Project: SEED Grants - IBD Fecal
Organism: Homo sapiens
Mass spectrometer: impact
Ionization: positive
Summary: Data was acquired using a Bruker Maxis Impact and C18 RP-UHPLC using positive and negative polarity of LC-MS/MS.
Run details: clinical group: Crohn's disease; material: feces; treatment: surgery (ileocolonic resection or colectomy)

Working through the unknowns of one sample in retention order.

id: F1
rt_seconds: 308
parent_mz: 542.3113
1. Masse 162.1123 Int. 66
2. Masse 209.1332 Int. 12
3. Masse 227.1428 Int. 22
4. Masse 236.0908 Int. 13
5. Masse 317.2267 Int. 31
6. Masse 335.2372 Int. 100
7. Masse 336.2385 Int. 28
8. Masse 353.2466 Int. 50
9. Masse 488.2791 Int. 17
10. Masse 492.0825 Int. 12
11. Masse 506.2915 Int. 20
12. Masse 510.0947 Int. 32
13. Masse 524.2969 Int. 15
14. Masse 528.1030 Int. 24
Formula candidates: C31H44NO7+ 0.82; C26H49NNaO7S+ 0.10. If C31H44NO7+: assigned ions: 524.2969 C31H42NO6+, 506.2915 C31H40NO5+, 488.2791 C31H38NO4+, 353.2466 C24H33O2+, 335.2372 C24H31O+, 317.2267 C24H29+, 236.0908 C12H14NO4+, 227.1428 C16H19O+, 162.1123 C7H16NO3+. Mass differences fit H2O to 524.2969, 3 H2O to 488.2791.

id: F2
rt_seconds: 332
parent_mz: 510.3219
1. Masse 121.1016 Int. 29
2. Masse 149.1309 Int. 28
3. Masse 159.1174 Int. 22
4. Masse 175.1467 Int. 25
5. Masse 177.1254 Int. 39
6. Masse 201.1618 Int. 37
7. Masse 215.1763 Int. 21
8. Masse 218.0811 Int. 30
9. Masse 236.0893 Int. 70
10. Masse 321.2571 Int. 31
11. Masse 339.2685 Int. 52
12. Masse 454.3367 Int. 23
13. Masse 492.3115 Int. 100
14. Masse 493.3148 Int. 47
Tentative composition C31H44NO5+. Estimated probability 0.70.
Structure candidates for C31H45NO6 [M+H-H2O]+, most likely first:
  CC(CCC(=O)Nc1ccc(O)c(C(=O)O)c1)C1CCC2C3CCC4CC(O)CCC4(C)C3CC(O)C12C (in silico) 20%
  other 80%
Peak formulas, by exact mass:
  m/z 121.1016 C9H13+
  m/z 175.1467 C13H19+
  m/z 218.0811 C12H12NO3+
  m/z 321.2571 C24H33+
  m/z 339.2685 C24H35O+
  m/z 492.3115 C31H42NO4+

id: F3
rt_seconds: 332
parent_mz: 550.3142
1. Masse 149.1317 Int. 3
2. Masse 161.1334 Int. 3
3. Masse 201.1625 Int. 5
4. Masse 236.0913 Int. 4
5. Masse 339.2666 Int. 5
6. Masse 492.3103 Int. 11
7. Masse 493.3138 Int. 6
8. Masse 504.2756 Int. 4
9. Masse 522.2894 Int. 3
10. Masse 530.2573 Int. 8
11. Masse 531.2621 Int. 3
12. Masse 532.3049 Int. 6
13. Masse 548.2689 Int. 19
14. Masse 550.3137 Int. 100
Tentative composition C31H45NNaO6+. Estimated probability 0.72.
Structure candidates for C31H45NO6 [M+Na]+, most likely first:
  CC(CCC(=O)Nc1ccc(O)c(C(=O)O)c1)C1CCC2C3C(O)CC4CC(O)CCC4(C)C3CCC12C 11%
  other 89%
Peak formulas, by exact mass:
  m/z 149.1317 C11H17+
  m/z 201.1625 C15H21+
  m/z 236.0913 C12H14NO4+
  m/z 492.3103 C31H42NO4+
  m/z 493.3138 C29H44NNaO4+•
  m/z 532.3049 C31H43NNaO5+
  m/z 550.3137 C31H45NNaO6+ precursor
